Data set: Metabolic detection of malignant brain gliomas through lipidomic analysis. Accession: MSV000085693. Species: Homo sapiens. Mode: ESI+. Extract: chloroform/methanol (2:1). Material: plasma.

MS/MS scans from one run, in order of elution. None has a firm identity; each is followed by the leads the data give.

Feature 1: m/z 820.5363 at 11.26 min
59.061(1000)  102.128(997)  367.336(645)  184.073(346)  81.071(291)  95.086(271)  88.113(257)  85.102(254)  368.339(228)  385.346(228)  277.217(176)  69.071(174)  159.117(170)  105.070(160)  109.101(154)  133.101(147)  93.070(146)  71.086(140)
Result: Small ions: 133.101 C10H13+, 109.101 C8H13+, 105.070 C8H9+, 102.128 C6H16N+, 95.086 C7H11+, 93.070 C7H9+, 88.113 C5H14N+, 85.102 C6H13+, 81.071 C6H9+, 71.086 C5H11+, 69.071 C5H9+, 59.061 C2H7N2+.

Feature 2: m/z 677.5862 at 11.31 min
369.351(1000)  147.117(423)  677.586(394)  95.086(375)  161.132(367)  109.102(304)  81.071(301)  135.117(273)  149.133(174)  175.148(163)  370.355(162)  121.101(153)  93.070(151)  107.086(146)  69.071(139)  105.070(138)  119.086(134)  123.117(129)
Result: Best ion formula, uncertain: C46H77O3+. Estimated probability 0.58.
Peak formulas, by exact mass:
m/z 69.071 C5H9+
m/z 81.071 C6H9+
m/z 93.070 C7H9+
m/z 95.086 C7H11+
m/z 105.070 C8H9+
m/z 107.086 C8H11+
m/z 109.102 C8H13+
m/z 119.086 C9H11+
m/z 121.101 C9H13+
m/z 123.117 C9H15+
m/z 135.117 C10H15+
m/z 147.117 C11H15+
m/z 149.133 C11H17+
m/z 161.132 C12H17+
m/z 175.148 C13H19+
m/z 369.351 C27H45+
m/z 677.586 precursor
Candidates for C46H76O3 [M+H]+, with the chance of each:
CCCCCCc1oc(CCCCCCC(=O)OC2CCC3(C)C(=CCC4C3CCC3(C)C(C(C)CCCC(C)C)CCC43)C2)c(C)c1C (0.11)
CCCCc1oc(CCCCCCCCC(=O)OC2CCC3(C)C(=CCC4C3CCC3(C)C(C(C)CCCC(C)C)CCC43)C2)c(C)c1C (0.05)
not listed (0.84)

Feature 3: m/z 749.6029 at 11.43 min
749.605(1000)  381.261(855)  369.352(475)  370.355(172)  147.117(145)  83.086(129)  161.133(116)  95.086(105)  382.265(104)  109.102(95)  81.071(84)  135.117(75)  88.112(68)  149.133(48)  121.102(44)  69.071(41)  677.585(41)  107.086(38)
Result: Best ion formula, uncertain: C47H82NaO5+. Another ion of the same compound would help confirm this. Estimated probability 0.72.
Peak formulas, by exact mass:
m/z 69.071 C5H9+
m/z 81.071 C6H9+
m/z 83.086 C6H11+
m/z 95.086 C7H11+
m/z 107.086 C8H11+
m/z 109.102 C8H13+
m/z 121.102 C9H13+
m/z 135.117 C10H15+
m/z 147.117 C11H15+
m/z 149.133 C11H17+
m/z 161.133 C12H17+
m/z 677.585 C44H78NaO3+
m/z 749.605 precursor

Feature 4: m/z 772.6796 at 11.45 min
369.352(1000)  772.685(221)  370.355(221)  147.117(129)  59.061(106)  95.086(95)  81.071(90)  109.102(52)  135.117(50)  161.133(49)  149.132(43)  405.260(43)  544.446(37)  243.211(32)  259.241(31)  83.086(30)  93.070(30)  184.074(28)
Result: Small ions: 147.117 C11H15+, 135.117 C10H15+, 109.102 C8H13+, 95.086 C7H11+, 81.071 C6H9+, 59.061 C2H7N2+.

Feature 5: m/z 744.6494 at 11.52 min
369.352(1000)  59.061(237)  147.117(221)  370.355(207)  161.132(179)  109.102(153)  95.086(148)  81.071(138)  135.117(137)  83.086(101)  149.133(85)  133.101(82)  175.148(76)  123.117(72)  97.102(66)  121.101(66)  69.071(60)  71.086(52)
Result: Ion C47H86NO5+, likely [M+NH4]+ of C47H82O5; structure open. Estimated probability 0.78.
Peak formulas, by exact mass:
m/z 69.071 C5H9+
m/z 71.086 C5H11+
m/z 81.071 C6H9+
m/z 83.086 C6H11+
m/z 95.086 C7H11+
m/z 97.102 C7H13+
m/z 109.102 C8H13+
m/z 121.101 C9H13+
m/z 123.117 C9H15+
m/z 133.101 C10H13+
m/z 135.117 C10H15+
m/z 147.117 C11H15+
m/z 149.133 C11H17+
m/z 161.132 C12H17+
m/z 175.148 C13H19+
m/z 369.352 C27H45+

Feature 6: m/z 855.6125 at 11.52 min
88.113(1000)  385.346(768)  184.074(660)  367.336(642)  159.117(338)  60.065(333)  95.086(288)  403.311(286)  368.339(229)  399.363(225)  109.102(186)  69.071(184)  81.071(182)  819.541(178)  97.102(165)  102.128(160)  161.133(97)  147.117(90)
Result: Small ions: 161.133 C12H17+, 159.117 C12H15+, 147.117 C11H15+, 109.102 C8H13+, 102.128 C6H16N+, 97.102 C7H13+, 95.086 C7H11+, 88.113 C5H14N+, 81.071 C6H9+, 69.071 C5H9+.

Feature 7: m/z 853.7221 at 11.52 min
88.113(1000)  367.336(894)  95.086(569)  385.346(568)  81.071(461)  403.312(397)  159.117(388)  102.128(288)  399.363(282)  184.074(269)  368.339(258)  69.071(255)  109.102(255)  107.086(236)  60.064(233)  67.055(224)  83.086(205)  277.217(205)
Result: Best ion formula, uncertain: C50H97N2O8+. Another ion of the same compound would help confirm this. Estimated probability 0.80.
Peak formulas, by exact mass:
m/z 67.055 C5H7+
m/z 69.071 C5H9+
m/z 81.071 C6H9+
m/z 83.086 C6H11+
m/z 88.113 C5H14N+
m/z 95.086 C7H11+
m/z 102.128 C6H16N+
m/z 107.086 C8H11+
m/z 109.102 C8H13+
m/z 159.117 C12H15+
m/z 277.217 C18H29O2+
m/z 367.336 C27H43+
m/z 399.363 C28H47O+
m/z 403.312 C28H39N2+

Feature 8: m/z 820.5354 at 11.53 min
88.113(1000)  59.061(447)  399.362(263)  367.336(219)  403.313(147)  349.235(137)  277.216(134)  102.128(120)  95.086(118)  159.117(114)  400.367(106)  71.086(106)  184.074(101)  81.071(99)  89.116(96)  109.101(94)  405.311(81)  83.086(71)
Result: Small ions: 159.117 C12H15+, 109.101 C8H13+, 102.128 C6H16N+, 95.086 C7H11+, 88.113 C5H14N+, 83.086 C6H11+, 81.071 C6H9+, 71.086 C5H11+, 59.061 C2H7N2+.
